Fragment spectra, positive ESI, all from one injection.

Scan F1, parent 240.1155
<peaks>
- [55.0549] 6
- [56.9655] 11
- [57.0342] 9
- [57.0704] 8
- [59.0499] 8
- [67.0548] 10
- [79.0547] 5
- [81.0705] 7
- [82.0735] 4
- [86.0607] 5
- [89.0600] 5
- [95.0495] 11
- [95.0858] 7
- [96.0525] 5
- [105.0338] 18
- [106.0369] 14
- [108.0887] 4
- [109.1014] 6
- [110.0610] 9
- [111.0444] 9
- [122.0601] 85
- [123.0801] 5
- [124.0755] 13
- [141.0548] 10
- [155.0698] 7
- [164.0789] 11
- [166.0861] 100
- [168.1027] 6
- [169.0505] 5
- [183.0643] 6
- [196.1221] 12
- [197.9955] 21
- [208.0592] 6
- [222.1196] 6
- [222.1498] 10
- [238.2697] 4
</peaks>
Low-mass fragments fit 110.0610 C6H8NO+, 109.1014 C8H13+, 95.0858 C7H11+, 81.0705 C6H9+, 79.0547 C6H7+, 67.0548 C5H7+, 59.0499 C3H7O+, 57.0704 C4H9+, 57.0342 C3H5O+, 55.0549 C4H7+. RT 5.9 min.

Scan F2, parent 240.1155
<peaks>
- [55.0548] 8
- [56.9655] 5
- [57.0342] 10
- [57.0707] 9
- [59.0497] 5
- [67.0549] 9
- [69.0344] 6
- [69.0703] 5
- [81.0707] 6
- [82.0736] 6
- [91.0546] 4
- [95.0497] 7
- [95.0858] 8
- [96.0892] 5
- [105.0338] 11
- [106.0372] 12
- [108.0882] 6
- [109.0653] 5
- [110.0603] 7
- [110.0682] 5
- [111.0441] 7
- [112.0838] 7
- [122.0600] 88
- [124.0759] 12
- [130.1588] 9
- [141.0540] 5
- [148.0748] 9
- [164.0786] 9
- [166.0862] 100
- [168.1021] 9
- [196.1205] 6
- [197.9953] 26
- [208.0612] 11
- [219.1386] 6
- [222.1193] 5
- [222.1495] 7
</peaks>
Low-mass fragments fit 95.0858 C7H11+, 81.0707 C6H9+, 69.0703 C5H9+, 69.0344 C4H5O+, 67.0549 C5H7+, 59.0497 C3H7O+, 57.0707 C4H9+, 57.0342 C3H5O+, 55.0548 C4H7+. RT 5.9 min.

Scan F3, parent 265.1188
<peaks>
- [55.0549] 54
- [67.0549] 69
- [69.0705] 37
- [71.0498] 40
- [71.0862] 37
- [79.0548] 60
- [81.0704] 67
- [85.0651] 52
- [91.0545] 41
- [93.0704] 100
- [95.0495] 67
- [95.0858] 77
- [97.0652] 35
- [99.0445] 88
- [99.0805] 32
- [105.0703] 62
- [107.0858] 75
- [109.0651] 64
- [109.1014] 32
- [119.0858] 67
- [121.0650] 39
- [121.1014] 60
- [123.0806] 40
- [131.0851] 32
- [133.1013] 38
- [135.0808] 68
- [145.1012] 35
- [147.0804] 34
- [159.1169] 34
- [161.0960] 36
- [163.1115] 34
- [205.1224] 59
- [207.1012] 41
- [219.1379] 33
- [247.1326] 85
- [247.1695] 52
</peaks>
Best ion formula, uncertain: C13H17N2O4+. A better scan would help confirm this. RT 5.9 min.
Peak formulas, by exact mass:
  207.1012: C12H15O3+ (loss of CH2N2O)
  163.1115: C11H15O+ (loss of C2H2N2O3)
  161.0960: C11H13O+ (loss of C2H4N2O3)
  159.1169: C12H15+ (loss of CH2N2O4)
  147.0804: C10H11O+ (loss of C3H6N2O3)
  145.1012: C11H13+ (loss of C2H4N2O4)
  135.0808: C9H11O+ (loss of C4H6N2O3)
  133.1013: C10H13+ (loss of C3H4N2O4)
  131.0851: C10H11+ (loss of C3H6N2O4)
  123.0806: C8H11O+ (loss of C5H6N2O3)
  121.1014: C9H13+ (loss of C4H4N2O4)
  121.0650: C8H9O+ (loss of C5H8N2O3)
  119.0858: C9H11+ (loss of C4H6N2O4)
  109.1014: C8H13+ (loss of C5H4N2O4)
  109.0651: C7H9O+ (loss of C6H8N2O3)
  107.0858: C8H11+ (loss of C5H6N2O4)
  105.0703: C8H9+ (loss of C5H8N2O4)
  99.0805: C6H11O+ (loss of C7H6N2O3)
  99.0445: C5H7O2+ (loss of C8H10N2O2)
  97.0652: C6H9O+ (loss of C7H8N2O3)
  95.0858: C7H11+ (loss of C6H6N2O4)
  95.0495: C6H7O+ (loss of C7H10N2O3)
  93.0704: C7H9+ (loss of C6H8N2O4)
  91.0545: C7H7+ (loss of C6H10N2O4)
  85.0651: C5H9O+ (loss of C8H8N2O3)
  81.0704: C6H9+ (loss of C7H8N2O4)
  79.0548: C6H7+ (loss of C7H10N2O4)
  71.0862: C5H11+ (loss of C8H6N2O4)
  71.0498: C4H7O+ (loss of C9H10N2O3)
  69.0705: C5H9+ (loss of C8H8N2O4)
  67.0549: C5H7+ (loss of C8H10N2O4)
  55.0549: C4H7+
Structure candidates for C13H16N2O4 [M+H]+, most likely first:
  0.18 Phenylacetylglutamine, NC(=O)CCC(NC(=O)Cc1ccccc1)C(=O)O
  0.82 other

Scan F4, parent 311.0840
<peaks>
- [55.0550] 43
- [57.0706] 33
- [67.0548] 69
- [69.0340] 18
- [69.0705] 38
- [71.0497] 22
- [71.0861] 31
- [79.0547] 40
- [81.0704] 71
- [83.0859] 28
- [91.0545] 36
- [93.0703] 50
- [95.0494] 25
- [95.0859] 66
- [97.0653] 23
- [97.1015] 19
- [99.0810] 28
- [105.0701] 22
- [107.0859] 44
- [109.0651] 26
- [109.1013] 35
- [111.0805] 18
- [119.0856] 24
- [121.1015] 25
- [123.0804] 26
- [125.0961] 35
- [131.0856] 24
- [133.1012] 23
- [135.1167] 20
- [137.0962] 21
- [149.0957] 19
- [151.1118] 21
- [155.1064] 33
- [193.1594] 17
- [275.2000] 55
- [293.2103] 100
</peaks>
Low-mass fragments fit 131.0856 C10H11+, 119.0856 C9H11+, 109.1013 C8H13+, 107.0859 C8H11+, 105.0701 C8H9+, 99.0810 C6H11O+, 97.1015 C7H13+, 95.0859 C7H11+, 93.0703 C7H9+, 91.0545 C7H7+, 83.0859 C6H11+, 81.0704 C6H9+, 79.0547 C6H7+, 71.0861 C5H11+, 71.0497 C4H7O+, 69.0705 C5H9+, 69.0340 C4H5O+, 67.0548 C5H7+, 57.0706 C4H9+, 55.0550 C4H7+. Often a marker: 91.0545 (benzyl or tropylium); isomers are possible. RT 5.9 min.

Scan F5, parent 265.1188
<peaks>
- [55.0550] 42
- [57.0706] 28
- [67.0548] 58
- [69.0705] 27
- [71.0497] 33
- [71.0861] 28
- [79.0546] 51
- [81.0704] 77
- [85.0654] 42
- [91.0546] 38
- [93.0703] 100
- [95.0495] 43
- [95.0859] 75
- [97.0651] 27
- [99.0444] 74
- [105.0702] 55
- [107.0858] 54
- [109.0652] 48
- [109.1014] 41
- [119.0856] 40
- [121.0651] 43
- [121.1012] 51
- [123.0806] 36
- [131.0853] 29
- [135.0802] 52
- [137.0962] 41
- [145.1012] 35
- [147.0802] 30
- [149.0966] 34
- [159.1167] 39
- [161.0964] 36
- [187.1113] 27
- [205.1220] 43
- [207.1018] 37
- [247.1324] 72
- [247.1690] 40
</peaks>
Best ion formula, uncertain: C13H17N2O4+. A better scan would help confirm this. RT 5.9 min.
Peak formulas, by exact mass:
  207.1018: C12H15O3+ (loss of CH2N2O)
  161.0964: C11H13O+ (loss of C2H4N2O3)
  159.1167: C12H15+ (loss of CH2N2O4)
  149.0966: C10H13O+ (loss of C3H4N2O3)
  147.0802: C10H11O+ (loss of C3H6N2O3)
  145.1012: C11H13+ (loss of C2H4N2O4)
  137.0962: C9H13O+ (loss of C4H4N2O3)
  135.0802: C9H11O+ (loss of C4H6N2O3)
  131.0853: C10H11+ (loss of C3H6N2O4)
  123.0806: C8H11O+ (loss of C5H6N2O3)
  121.1012: C9H13+ (loss of C4H4N2O4)
  121.0651: C8H9O+ (loss of C5H8N2O3)
  119.0856: C9H11+ (loss of C4H6N2O4)
  109.1014: C8H13+ (loss of C5H4N2O4)
  109.0652: C7H9O+ (loss of C6H8N2O3)
  107.0858: C8H11+ (loss of C5H6N2O4)
  105.0702: C8H9+ (loss of C5H8N2O4)
  99.0444: C5H7O2+ (loss of C8H10N2O2)
  97.0651: C6H9O+ (loss of C7H8N2O3)
  95.0859: C7H11+ (loss of C6H6N2O4)
  95.0495: C6H7O+ (loss of C7H10N2O3)
  93.0703: C7H9+ (loss of C6H8N2O4)
  91.0546: C7H7+ (loss of C6H10N2O4)
  85.0654: C5H9O+ (loss of C8H8N2O3)
  81.0704: C6H9+ (loss of C7H8N2O4)
  79.0546: C6H7+ (loss of C7H10N2O4)
  71.0861: C5H11+ (loss of C8H6N2O4)
  71.0497: C4H7O+ (loss of C9H10N2O3)
  69.0705: C5H9+ (loss of C8H8N2O4)
  67.0548: C5H7+ (loss of C8H10N2O4)
  57.0706: C4H9+
  55.0550: C4H7+
Structure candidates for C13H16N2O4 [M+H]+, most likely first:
  0.18 Phenylacetylglutamine, NC(=O)CCC(NC(=O)Cc1ccccc1)C(=O)O
  0.82 other

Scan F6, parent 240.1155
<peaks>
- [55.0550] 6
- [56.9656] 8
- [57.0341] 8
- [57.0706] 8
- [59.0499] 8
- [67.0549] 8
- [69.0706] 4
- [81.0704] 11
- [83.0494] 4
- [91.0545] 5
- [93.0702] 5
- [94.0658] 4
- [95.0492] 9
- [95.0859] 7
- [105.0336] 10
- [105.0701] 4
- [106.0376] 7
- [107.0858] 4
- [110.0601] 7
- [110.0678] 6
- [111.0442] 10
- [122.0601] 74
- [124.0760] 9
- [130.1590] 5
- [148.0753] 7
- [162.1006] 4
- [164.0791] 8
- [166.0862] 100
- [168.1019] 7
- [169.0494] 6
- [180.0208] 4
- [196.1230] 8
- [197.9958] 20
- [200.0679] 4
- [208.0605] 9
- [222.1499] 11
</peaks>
Low-mass fragments fit 95.0859 C7H11+, 91.0545 C7H7+, 81.0704 C6H9+, 67.0549 C5H7+, 59.0499 C3H7O+, 57.0706 C4H9+, 57.0341 C3H5O+, 55.0550 C4H7+. RT 5.9 min.

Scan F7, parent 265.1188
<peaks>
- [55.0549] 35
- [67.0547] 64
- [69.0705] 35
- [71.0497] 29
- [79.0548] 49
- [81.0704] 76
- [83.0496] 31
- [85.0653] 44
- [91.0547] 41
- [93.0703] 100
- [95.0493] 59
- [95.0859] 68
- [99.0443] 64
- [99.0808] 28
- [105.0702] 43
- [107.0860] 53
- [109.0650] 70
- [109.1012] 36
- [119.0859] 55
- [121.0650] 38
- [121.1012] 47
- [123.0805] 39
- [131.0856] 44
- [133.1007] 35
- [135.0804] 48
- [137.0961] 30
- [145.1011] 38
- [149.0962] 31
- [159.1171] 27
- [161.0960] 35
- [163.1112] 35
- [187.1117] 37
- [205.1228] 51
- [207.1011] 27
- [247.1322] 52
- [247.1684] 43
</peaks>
Best ion formula, uncertain: C13H17N2O4+. A better scan would help confirm this. RT 5.9 min.
Peak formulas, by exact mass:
  207.1011: C12H15O3+ (loss of CH2N2O)
  163.1112: C11H15O+ (loss of C2H2N2O3)
  161.0960: C11H13O+ (loss of C2H4N2O3)
  159.1171: C12H15+ (loss of CH2N2O4)
  149.0962: C10H13O+ (loss of C3H4N2O3)
  145.1011: C11H13+ (loss of C2H4N2O4)
  137.0961: C9H13O+ (loss of C4H4N2O3)
  135.0804: C9H11O+ (loss of C4H6N2O3)
  133.1007: C10H13+ (loss of C3H4N2O4)
  131.0856: C10H11+ (loss of C3H6N2O4)
  123.0805: C8H11O+ (loss of C5H6N2O3)
  121.1012: C9H13+ (loss of C4H4N2O4)
  121.0650: C8H9O+ (loss of C5H8N2O3)
  119.0859: C9H11+ (loss of C4H6N2O4)
  109.1012: C8H13+ (loss of C5H4N2O4)
  109.0650: C7H9O+ (loss of C6H8N2O3)
  107.0860: C8H11+ (loss of C5H6N2O4)
  105.0702: C8H9+ (loss of C5H8N2O4)
  99.0808: C6H11O+ (loss of C7H6N2O3)
  99.0443: C5H7O2+ (loss of C8H10N2O2)
  95.0859: C7H11+ (loss of C6H6N2O4)
  95.0493: C6H7O+ (loss of C7H10N2O3)
  93.0703: C7H9+ (loss of C6H8N2O4)
  91.0547: C7H7+ (loss of C6H10N2O4)
  85.0653: C5H9O+ (loss of C8H8N2O3)
  83.0496: C5H7O+ (loss of C8H10N2O3)
  81.0704: C6H9+ (loss of C7H8N2O4)
  79.0548: C6H7+ (loss of C7H10N2O4)
  71.0497: C4H7O+ (loss of C9H10N2O3)
  69.0705: C5H9+ (loss of C8H8N2O4)
  67.0547: C5H7+ (loss of C8H10N2O4)
  55.0549: C4H7+
Structure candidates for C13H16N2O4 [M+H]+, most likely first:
  0.18 Phenylacetylglutamine, NC(=O)CCC(NC(=O)Cc1ccccc1)C(=O)O
  0.82 other

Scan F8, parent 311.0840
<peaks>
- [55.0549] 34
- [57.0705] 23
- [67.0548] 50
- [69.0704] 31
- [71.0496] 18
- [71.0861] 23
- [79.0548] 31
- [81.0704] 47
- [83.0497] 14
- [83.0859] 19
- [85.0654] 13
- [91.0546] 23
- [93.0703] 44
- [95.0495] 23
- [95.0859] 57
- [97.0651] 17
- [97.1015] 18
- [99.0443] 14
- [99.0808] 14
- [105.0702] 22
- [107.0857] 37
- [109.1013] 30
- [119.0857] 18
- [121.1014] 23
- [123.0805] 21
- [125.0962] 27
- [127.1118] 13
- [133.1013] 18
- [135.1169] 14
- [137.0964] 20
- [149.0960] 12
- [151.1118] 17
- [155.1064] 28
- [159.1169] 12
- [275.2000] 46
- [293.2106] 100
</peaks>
Low-mass fragments fit 119.0857 C9H11+, 109.1013 C8H13+, 107.0857 C8H11+, 105.0702 C8H9+, 97.1015 C7H13+, 95.0859 C7H11+, 93.0703 C7H9+, 91.0546 C7H7+, 85.0654 C5H9O+, 83.0859 C6H11+, 83.0497 C5H7O+, 81.0704 C6H9+, 79.0548 C6H7+, 71.0861 C5H11+, 69.0704 C5H9+, 67.0548 C5H7+, 57.0705 C4H9+, 55.0549 C4H7+. Often a marker: 91.0546 (benzyl or tropylium); isomers are possible. RT 5.9 min.

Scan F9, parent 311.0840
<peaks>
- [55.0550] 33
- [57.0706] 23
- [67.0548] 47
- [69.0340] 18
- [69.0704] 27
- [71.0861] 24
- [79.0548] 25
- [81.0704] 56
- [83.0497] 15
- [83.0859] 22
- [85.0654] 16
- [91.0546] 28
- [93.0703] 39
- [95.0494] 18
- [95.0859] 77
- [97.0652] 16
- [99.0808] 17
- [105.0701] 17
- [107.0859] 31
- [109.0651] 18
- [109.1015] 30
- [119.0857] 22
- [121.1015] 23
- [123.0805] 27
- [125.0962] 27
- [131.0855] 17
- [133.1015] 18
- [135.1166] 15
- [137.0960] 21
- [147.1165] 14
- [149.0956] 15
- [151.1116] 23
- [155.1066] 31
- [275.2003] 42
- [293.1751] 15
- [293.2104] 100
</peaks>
Low-mass fragments fit 131.0855 C10H11+, 119.0857 C9H11+, 109.1015 C8H13+, 107.0859 C8H11+, 105.0701 C8H9+, 95.0859 C7H11+, 93.0703 C7H9+, 91.0546 C7H7+, 85.0654 C5H9O+, 83.0859 C6H11+, 81.0704 C6H9+, 79.0548 C6H7+, 71.0861 C5H11+, 69.0704 C5H9+, 69.0340 C4H5O+, 67.0548 C5H7+, 57.0706 C4H9+, 55.0550 C4H7+. Often a marker: 91.0546 (benzyl or tropylium); isomers are possible. RT 5.9 min.

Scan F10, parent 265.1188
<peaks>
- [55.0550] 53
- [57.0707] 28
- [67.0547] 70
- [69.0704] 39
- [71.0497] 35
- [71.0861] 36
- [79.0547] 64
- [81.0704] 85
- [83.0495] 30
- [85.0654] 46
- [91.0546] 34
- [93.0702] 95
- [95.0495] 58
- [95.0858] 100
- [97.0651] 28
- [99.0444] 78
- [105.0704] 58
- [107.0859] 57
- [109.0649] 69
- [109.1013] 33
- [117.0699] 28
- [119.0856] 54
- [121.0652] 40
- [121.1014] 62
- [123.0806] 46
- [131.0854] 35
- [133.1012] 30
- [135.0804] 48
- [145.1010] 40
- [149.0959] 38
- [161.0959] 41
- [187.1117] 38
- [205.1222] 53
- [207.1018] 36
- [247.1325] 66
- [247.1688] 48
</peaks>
Best ion formula, uncertain: C13H17N2O4+. A better scan would help confirm this. RT 5.9 min.
Peak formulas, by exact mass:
  207.1018: C12H15O3+ (loss of CH2N2O)
  161.0959: C11H13O+ (loss of C2H4N2O3)
  149.0959: C10H13O+ (loss of C3H4N2O3)
  145.1010: C11H13+ (loss of C2H4N2O4)
  135.0804: C9H11O+ (loss of C4H6N2O3)
  133.1012: C10H13+ (loss of C3H4N2O4)
  131.0854: C10H11+ (loss of C3H6N2O4)
  123.0806: C8H11O+ (loss of C5H6N2O3)
  121.1014: C9H13+ (loss of C4H4N2O4)
  121.0652: C8H9O+ (loss of C5H8N2O3)
  119.0856: C9H11+ (loss of C4H6N2O4)
  117.0699: C9H9+ (loss of C4H8N2O4)
  109.1013: C8H13+ (loss of C5H4N2O4)
  109.0649: C7H9O+ (loss of C6H8N2O3)
  107.0859: C8H11+ (loss of C5H6N2O4)
  105.0704: C8H9+ (loss of C5H8N2O4)
  99.0444: C5H7O2+ (loss of C8H10N2O2)
  97.0651: C6H9O+ (loss of C7H8N2O3)
  95.0858: C7H11+ (loss of C6H6N2O4)
  95.0495: C6H7O+ (loss of C7H10N2O3)
  93.0702: C7H9+ (loss of C6H8N2O4)
  91.0546: C7H7+ (loss of C6H10N2O4)
  85.0654: C5H9O+ (loss of C8H8N2O3)
  83.0495: C5H7O+ (loss of C8H10N2O3)
  81.0704: C6H9+ (loss of C7H8N2O4)
  79.0547: C6H7+ (loss of C7H10N2O4)
  71.0861: C5H11+ (loss of C8H6N2O4)
  71.0497: C4H7O+ (loss of C9H10N2O3)
  69.0704: C5H9+ (loss of C8H8N2O4)
  67.0547: C5H7+ (loss of C8H10N2O4)
  57.0707: C4H9+
  55.0550: C4H7+
Structure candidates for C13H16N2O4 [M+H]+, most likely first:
  0.18 Phenylacetylglutamine, NC(=O)CCC(NC(=O)Cc1ccccc1)C(=O)O
  0.82 other

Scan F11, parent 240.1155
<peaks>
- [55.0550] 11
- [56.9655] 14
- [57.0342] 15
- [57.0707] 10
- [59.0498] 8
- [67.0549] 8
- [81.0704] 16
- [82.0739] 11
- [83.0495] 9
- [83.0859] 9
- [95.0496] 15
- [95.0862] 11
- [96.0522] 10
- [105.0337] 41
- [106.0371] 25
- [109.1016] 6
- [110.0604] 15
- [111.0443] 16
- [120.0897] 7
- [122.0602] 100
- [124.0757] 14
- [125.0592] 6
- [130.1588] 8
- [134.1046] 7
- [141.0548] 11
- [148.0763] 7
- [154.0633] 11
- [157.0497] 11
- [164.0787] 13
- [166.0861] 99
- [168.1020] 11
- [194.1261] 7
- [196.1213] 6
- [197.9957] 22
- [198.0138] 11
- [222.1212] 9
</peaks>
Low-mass fragments fit 109.1016 C8H13+, 95.0862 C7H11+, 83.0859 C6H11+, 81.0704 C6H9+, 67.0549 C5H7+, 59.0498 C3H7O+, 57.0707 C4H9+, 57.0342 C3H5O+, 55.0550 C4H7+. RT 5.9 min.

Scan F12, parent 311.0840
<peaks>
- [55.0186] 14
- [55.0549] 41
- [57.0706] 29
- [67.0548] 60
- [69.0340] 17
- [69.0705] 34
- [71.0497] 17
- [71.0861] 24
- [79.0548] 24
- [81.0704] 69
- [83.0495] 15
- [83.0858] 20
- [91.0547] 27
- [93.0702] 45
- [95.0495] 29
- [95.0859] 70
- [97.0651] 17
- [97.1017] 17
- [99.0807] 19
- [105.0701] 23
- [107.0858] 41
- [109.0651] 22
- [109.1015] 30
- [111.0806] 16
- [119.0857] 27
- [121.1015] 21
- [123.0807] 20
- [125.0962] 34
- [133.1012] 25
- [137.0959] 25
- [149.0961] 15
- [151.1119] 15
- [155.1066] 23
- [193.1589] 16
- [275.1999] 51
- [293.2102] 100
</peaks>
Low-mass fragments fit 119.0857 C9H11+, 109.1015 C8H13+, 107.0858 C8H11+, 105.0701 C8H9+, 97.1017 C7H13+, 95.0859 C7H11+, 93.0702 C7H9+, 91.0547 C7H7+, 83.0858 C6H11+, 81.0704 C6H9+, 79.0548 C6H7+, 71.0861 C5H11+, 69.0705 C5H9+, 69.0340 C4H5O+, 67.0548 C5H7+, 57.0706 C4H9+, 55.0549 C4H7+, 55.0186 C3H3O+. Often a marker: 91.0547 (benzyl or tropylium); isomers are possible. RT 5.9 min.

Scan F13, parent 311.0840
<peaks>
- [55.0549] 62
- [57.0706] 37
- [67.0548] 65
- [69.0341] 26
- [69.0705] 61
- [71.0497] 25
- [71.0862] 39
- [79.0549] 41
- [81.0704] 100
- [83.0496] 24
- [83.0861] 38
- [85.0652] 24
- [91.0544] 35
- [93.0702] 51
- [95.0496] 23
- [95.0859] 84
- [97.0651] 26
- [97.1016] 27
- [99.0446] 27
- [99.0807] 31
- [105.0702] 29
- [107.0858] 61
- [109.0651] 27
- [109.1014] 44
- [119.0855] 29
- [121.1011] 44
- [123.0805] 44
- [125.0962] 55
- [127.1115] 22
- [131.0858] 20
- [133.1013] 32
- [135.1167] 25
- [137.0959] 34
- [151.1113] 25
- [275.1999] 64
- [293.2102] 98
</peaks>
Low-mass fragments fit 131.0858 C10H11+, 119.0855 C9H11+, 109.1014 C8H13+, 107.0858 C8H11+, 105.0702 C8H9+, 97.1016 C7H13+, 95.0859 C7H11+, 93.0702 C7H9+, 91.0544 C7H7+, 83.0861 C6H11+, 81.0704 C6H9+, 79.0549 C6H7+, 71.0862 C5H11+, 71.0497 C4H7O+, 69.0705 C5H9+, 69.0341 C4H5O+, 67.0548 C5H7+, 57.0706 C4H9+, 55.0549 C4H7+. Often a marker: 91.0544 (benzyl or tropylium); isomers are possible. RT 5.9 min.

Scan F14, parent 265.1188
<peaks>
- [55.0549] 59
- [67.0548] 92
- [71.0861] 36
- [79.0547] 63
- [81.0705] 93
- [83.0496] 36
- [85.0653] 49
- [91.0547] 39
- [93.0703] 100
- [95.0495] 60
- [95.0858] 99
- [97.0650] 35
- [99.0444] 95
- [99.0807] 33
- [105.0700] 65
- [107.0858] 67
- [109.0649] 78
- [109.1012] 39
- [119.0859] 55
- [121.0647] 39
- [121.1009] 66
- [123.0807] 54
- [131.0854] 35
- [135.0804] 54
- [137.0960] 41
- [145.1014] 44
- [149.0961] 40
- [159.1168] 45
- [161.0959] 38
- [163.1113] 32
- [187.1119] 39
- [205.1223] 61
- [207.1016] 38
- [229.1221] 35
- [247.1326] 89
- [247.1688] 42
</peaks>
Best ion formula, uncertain: C13H17N2O4+. A better scan would help confirm this. RT 5.9 min.
Peak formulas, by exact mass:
  207.1016: C12H15O3+ (loss of CH2N2O)
  163.1113: C11H15O+ (loss of C2H2N2O3)
  161.0959: C11H13O+ (loss of C2H4N2O3)
  159.1168: C12H15+ (loss of CH2N2O4)
  149.0961: C10H13O+ (loss of C3H4N2O3)
  145.1014: C11H13+ (loss of C2H4N2O4)
  137.0960: C9H13O+ (loss of C4H4N2O3)
  135.0804: C9H11O+ (loss of C4H6N2O3)
  131.0854: C10H11+ (loss of C3H6N2O4)
  123.0807: C8H11O+ (loss of C5H6N2O3)
  121.1009: C9H13+ (loss of C4H4N2O4)
  121.0647: C8H9O+ (loss of C5H8N2O3)
  119.0859: C9H11+ (loss of C4H6N2O4)
  109.1012: C8H13+ (loss of C5H4N2O4)
  109.0649: C7H9O+ (loss of C6H8N2O3)
  107.0858: C8H11+ (loss of C5H6N2O4)
  105.0700: C8H9+ (loss of C5H8N2O4)
  99.0807: C6H11O+ (loss of C7H6N2O3)
  99.0444: C5H7O2+ (loss of C8H10N2O2)
  97.0650: C6H9O+ (loss of C7H8N2O3)
  95.0858: C7H11+ (loss of C6H6N2O4)
  95.0495: C6H7O+ (loss of C7H10N2O3)
  93.0703: C7H9+ (loss of C6H8N2O4)
  91.0547: C7H7+ (loss of C6H10N2O4)
  85.0653: C5H9O+ (loss of C8H8N2O3)
  83.0496: C5H7O+ (loss of C8H10N2O3)
  81.0705: C6H9+ (loss of C7H8N2O4)
  79.0547: C6H7+ (loss of C7H10N2O4)
  71.0861: C5H11+ (loss of C8H6N2O4)
  67.0548: C5H7+ (loss of C8H10N2O4)
  55.0549: C4H7+
Structure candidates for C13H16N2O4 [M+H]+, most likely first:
  0.18 Phenylacetylglutamine, NC(=O)CCC(NC(=O)Cc1ccccc1)C(=O)O
  0.82 other

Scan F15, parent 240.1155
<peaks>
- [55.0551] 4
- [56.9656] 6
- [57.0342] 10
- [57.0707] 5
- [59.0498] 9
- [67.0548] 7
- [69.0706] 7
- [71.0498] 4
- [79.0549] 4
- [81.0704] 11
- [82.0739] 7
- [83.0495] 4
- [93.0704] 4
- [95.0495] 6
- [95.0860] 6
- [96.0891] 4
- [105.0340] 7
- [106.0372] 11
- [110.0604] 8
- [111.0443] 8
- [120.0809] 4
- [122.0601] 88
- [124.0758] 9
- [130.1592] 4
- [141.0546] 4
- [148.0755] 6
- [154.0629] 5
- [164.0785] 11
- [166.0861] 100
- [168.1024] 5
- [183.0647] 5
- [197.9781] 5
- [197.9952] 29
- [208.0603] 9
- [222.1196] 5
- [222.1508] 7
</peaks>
Low-mass fragments fit 95.0860 C7H11+, 81.0704 C6H9+, 69.0706 C5H9+, 67.0548 C5H7+, 59.0498 C3H7O+, 57.0707 C4H9+, 57.0342 C3H5O+. RT 5.9 min.

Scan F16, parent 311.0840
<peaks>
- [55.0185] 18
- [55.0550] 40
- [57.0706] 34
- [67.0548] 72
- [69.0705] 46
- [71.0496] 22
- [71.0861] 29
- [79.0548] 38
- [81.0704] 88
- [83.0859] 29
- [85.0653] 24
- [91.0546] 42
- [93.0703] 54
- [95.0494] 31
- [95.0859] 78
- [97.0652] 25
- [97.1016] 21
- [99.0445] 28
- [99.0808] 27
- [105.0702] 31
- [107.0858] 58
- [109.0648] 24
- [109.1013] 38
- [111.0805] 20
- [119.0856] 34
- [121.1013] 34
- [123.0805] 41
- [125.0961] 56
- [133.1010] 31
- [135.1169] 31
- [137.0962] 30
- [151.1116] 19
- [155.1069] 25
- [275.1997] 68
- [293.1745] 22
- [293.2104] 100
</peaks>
Low-mass fragments fit 119.0856 C9H11+, 109.1013 C8H13+, 107.0858 C8H11+, 105.0702 C8H9+, 97.1016 C7H13+, 95.0859 C7H11+, 93.0703 C7H9+, 91.0546 C7H7+, 83.0859 C6H11+, 81.0704 C6H9+, 79.0548 C6H7+, 71.0861 C5H11+, 69.0705 C5H9+, 67.0548 C5H7+, 57.0706 C4H9+, 55.0550 C4H7+, 55.0185 C3H3O+. Often a marker: 91.0546 (benzyl or tropylium); isomers are possible. RT 5.9 min.

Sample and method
Source given for the study: chemicals
Mass spectrometer: Q Exactive Plus
Sample metadata: setting: Metal surface; time: 2880 min; material: hydroxybupropion; dose: 0.005 uM
Study: Swabbing Project Massive Documents data
